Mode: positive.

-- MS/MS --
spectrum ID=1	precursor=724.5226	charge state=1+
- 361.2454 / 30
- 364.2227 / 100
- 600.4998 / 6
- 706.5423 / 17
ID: Composition C41H75NO7P+; not identified further. A better scan would help confirm this. Retention 3697 s.
Assigned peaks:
  364.2227 = C17H35NO5P+

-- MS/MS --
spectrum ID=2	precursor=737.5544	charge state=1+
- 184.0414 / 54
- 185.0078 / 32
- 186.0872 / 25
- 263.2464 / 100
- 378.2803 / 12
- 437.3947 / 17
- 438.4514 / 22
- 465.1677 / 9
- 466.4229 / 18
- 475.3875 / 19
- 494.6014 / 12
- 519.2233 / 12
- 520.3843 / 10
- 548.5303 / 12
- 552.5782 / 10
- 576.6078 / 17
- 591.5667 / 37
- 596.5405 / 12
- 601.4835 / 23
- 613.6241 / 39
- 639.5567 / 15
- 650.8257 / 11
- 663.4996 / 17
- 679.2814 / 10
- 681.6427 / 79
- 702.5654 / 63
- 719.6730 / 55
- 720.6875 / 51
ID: Tentative composition C42H78N2O6P+. A better scan would help confirm this. Retention 3646 s.

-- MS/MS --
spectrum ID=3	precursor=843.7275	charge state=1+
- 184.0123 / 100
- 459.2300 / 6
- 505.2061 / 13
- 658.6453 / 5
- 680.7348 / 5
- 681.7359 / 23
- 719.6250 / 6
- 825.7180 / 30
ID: Tentatively the lipid SM 44:1;O2 (C49H99N2O6P, [M+H]+). A better scan would help confirm this. Retention 3682 s.
Assigned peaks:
  825.7180 = C49H98N2O5P+ (H2O lost)
  719.6250 = C42H88O6P+
  658.6453 = C44H84NO2+

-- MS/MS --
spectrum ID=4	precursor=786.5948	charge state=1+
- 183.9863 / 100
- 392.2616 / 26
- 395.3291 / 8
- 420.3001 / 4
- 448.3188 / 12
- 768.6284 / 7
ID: Tentative composition C44H85NO8P+. A better scan would help confirm this. Retention 3655 s.

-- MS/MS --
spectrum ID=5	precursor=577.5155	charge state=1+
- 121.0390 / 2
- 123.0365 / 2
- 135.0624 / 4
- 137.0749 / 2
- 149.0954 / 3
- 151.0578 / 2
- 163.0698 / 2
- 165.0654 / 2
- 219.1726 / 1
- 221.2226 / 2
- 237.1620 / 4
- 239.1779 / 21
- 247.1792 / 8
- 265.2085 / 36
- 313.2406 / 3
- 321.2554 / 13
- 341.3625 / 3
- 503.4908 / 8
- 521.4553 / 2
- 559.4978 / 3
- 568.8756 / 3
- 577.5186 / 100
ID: Composition C37H69O4+; not identified further. A better scan would help confirm this. Retention 3680 s.

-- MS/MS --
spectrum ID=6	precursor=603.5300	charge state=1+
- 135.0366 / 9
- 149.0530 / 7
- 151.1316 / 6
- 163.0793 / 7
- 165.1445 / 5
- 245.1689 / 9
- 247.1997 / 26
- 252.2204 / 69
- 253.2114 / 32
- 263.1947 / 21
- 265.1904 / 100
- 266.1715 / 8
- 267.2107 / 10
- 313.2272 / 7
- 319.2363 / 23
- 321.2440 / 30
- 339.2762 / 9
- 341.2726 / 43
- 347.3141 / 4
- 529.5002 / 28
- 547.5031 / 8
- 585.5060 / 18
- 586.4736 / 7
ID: Composition C39H71O4+; not identified further. A better scan would help confirm this. Retention 3659 s.

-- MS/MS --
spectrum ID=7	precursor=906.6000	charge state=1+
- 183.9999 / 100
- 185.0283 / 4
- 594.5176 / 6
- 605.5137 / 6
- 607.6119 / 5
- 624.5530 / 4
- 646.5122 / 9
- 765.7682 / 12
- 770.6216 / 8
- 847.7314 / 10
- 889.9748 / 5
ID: Tentative composition C47H89NO13P+. Retention 3726 s.
Assigned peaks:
  646.5122 = C36H73NO6P+
  624.5530 = C38H74NO5+
  607.6119 = C44H79+
  605.5137 = C38H69O5+
  594.5176 = C33H73NO5P+
  185.0283 = C4H9O8+
  183.9999 = C3H7NO6P+

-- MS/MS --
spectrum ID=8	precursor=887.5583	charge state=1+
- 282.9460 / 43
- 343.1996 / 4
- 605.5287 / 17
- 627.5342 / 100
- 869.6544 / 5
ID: Likely formula C45H85O13P ([M+Na]+, ion C45H85NaO13P+). Likely class: Glycerophospholipids. A better scan would help confirm this. Retention 3658 s.
Assigned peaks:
  627.5342 = C41H71O4+
  605.5287 = C42H69O2+
  343.1996 = C16H33NaO4P+

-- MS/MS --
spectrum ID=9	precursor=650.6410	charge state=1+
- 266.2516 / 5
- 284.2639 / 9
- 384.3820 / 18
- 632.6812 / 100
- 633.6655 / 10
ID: Tentative composition C42H84NO3+. Retention 3639 s.

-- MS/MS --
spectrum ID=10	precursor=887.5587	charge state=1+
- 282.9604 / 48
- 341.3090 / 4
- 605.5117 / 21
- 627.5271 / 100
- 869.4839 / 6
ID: Likely formula C45H85O13P ([M+Na]+, ion C45H85NaO13P+). Likely class: Glycerophospholipids. A better scan would help confirm this. Retention 3724 s.
Assigned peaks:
  627.5271 = C39H72NaO4+
  605.5117 = C38H69O5+

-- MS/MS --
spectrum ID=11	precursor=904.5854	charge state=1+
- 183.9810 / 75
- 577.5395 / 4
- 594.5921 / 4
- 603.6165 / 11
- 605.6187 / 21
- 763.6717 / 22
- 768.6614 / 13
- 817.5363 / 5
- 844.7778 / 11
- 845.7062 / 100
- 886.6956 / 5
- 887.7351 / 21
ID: Tentative composition C47H87NO13P+. Much of the strong signal is not assigned to this ion. Retention 3684 s.

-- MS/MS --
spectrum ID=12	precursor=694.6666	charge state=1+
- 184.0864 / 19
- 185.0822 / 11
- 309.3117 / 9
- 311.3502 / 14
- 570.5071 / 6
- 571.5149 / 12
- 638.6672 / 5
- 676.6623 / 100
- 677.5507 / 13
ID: Tentative composition C44H88NO4+. Retention 3729 s.

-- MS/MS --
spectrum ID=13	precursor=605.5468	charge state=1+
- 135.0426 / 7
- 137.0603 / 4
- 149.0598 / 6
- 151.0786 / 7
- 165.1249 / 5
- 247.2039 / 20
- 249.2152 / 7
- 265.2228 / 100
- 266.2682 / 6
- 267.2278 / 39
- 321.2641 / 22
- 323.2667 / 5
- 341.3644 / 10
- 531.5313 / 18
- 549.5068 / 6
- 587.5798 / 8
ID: Composition C39H73O4+; not identified further. A better scan would help confirm this. Retention 3674 s.

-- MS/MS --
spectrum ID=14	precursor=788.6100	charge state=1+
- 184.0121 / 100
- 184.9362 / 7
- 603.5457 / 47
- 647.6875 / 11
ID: Tentative composition C44H87NO8P+. A better scan would help confirm this. Retention 3721 s.

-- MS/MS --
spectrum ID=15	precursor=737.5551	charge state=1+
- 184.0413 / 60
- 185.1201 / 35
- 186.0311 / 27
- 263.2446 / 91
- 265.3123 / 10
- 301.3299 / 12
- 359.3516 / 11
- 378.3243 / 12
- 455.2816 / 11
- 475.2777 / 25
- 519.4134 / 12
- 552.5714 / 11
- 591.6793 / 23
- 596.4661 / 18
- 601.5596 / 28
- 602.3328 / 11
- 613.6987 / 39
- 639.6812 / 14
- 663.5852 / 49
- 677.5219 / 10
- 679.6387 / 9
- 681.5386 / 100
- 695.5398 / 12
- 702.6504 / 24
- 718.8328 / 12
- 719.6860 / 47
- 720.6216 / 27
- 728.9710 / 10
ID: Tentative composition C42H78N2O6P+. A better scan would help confirm this. Retention 3730 s.

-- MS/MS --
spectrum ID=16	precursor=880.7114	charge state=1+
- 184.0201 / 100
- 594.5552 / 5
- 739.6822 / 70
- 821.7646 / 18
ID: Composition C52H99NO7P+; not identified further. A better scan would help confirm this. Retention 3678 s.

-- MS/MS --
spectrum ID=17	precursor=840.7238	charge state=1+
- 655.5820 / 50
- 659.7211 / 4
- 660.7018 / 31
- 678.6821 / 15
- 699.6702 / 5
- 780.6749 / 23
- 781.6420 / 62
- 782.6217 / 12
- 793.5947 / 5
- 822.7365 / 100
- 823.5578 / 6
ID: Tentative composition C50H98NO8+. Retention 3651 s.

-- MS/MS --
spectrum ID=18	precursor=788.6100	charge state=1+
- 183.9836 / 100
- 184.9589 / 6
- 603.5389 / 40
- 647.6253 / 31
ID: Tentative composition C44H87NO8P+. A better scan would help confirm this. Much of the strong signal is not assigned to this ion. Retention 3656 s.

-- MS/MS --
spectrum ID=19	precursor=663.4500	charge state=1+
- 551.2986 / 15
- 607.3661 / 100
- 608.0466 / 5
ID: Tentative composition C42H64O4P+. A better scan would help confirm this. Much of the strong signal is not assigned to this ion. Retention 3700 s.

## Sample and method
Organism or sample type: Homo sapiens
Mass spectrometer: LTQ Orbitrap Velos
Preparation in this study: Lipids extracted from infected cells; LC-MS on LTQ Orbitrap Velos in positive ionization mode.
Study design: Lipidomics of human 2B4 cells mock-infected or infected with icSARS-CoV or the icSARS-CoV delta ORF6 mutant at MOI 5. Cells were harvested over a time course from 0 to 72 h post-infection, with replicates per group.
Run details: dose: MOI 5; material: cells; strain: 2B4; treatment: mock infection; method: lipidomics, positive ionization, LTQ Orbitrap Velos; time: 48 h post-infection
Study: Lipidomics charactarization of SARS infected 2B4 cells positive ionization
Tags: proteomics
